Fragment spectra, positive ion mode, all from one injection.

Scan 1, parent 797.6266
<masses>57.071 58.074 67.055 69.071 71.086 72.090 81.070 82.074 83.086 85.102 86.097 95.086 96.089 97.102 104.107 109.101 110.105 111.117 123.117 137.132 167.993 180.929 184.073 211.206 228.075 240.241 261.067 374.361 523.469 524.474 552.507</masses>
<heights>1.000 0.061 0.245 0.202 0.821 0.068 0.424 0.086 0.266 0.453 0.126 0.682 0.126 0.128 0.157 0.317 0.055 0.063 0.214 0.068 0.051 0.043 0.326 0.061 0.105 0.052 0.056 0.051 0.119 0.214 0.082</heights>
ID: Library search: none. No formula scored well. By mass alone: 123.117 C9H15+, 111.117 C8H15+, 109.101 C8H13+, 104.107 C5H14NO+, 97.102 C7H13+, 95.086 C7H11+, 86.097 C5H12N+, 85.102 C6H13+, 83.086 C6H11+, 81.070 C6H9+, 71.086 C5H11+, 69.071 C5H9+, 67.055 C5H7+. RT = 1407 s

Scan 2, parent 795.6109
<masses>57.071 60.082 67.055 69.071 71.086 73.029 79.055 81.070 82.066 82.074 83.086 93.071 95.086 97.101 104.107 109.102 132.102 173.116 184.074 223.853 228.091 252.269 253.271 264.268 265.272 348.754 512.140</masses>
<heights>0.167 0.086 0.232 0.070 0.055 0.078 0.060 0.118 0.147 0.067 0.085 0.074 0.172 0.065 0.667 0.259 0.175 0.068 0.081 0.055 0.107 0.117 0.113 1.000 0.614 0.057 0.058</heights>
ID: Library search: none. No formula scored well. By mass alone: 109.102 C8H13+, 104.107 C5H14NO+, 97.101 C7H13+, 95.086 C7H11+, 93.071 C7H9+, 83.086 C6H11+, 82.066 C5H8N+, 81.070 C6H9+, 79.055 C6H7+, 73.029 C3H5O2+, 71.086 C5H11+, 69.071 C5H9+, 67.055 C5H7+. RT = 1415 s

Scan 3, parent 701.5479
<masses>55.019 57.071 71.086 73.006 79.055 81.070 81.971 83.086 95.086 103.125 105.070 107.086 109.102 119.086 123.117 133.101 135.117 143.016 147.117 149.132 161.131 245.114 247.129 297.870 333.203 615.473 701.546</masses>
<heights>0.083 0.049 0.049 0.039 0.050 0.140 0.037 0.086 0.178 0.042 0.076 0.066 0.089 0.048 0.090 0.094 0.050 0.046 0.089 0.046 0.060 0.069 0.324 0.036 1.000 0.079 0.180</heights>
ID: Best ion formula, uncertain: C45H74NaO4+. RT = 1401 s

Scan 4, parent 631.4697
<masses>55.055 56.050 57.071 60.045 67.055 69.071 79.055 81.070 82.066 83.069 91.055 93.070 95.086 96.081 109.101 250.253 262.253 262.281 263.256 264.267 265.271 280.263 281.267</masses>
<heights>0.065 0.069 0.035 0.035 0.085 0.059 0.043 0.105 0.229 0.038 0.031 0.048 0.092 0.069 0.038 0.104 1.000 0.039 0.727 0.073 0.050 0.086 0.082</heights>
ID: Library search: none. No formula scored well. By mass alone: 96.081 C6H10N+, 95.086 C7H11+, 82.066 C5H8N+, 81.070 C6H9+. RT = 1408 s

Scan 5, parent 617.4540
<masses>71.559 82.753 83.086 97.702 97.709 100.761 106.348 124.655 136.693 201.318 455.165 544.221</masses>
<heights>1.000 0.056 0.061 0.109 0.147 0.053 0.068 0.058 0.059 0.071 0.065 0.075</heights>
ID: Best ion formula, uncertain: C34H66O7P+. This scan alone may not settle the call. Much of the strong signal is not assigned to this ion. RT = 1412 s

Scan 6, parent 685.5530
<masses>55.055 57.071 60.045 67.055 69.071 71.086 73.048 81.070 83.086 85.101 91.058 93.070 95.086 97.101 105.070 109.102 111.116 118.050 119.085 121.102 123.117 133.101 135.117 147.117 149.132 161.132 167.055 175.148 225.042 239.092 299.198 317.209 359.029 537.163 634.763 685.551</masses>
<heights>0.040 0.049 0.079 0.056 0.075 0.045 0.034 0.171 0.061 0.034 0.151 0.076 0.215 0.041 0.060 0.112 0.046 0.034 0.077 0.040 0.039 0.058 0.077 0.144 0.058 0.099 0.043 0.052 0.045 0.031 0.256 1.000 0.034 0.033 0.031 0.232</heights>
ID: Best ion formula, uncertain: C45H74NaO3+. RT = 1408 s

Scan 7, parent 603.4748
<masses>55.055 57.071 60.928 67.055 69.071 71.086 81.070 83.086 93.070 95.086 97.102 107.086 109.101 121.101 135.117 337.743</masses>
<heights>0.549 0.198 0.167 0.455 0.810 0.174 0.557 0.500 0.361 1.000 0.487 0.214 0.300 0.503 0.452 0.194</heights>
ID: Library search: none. Ranked ion formulas (unconfirmed): C34H68O6P+ (69% of fragment height). The first would be C34H67O6P as [M+H]+. Under C34H68O6P+: peaks explained: 135.117 C10H15+, 121.101 C9H13+, 109.101 C8H13+, 107.086 C8H11+, 97.102 C7H13+, 95.086 C7H11+, 93.070 C7H9+, 83.086 C6H11+, 81.070 C6H9+, 71.086 C5H11+, 69.071 C5H9+, 67.055 C5H7+, 57.071 C4H9+, 55.055 C4H7+. RT = 1400 s

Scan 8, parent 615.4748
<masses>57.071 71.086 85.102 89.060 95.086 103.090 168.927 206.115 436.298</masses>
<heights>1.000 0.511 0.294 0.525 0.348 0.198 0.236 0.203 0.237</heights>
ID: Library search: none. No formula scored well. By mass alone: 95.086 C7H11+, 89.060 C4H9O2+, 85.102 C6H13+, 71.086 C5H11+. RT = 1395 s

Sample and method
Source: Homo sapiens
Acquired on: Q Exactive Plus
Run details: clinical group: lean, no diabetes; extract: MTBE/methanol; material: blood plasma
Title: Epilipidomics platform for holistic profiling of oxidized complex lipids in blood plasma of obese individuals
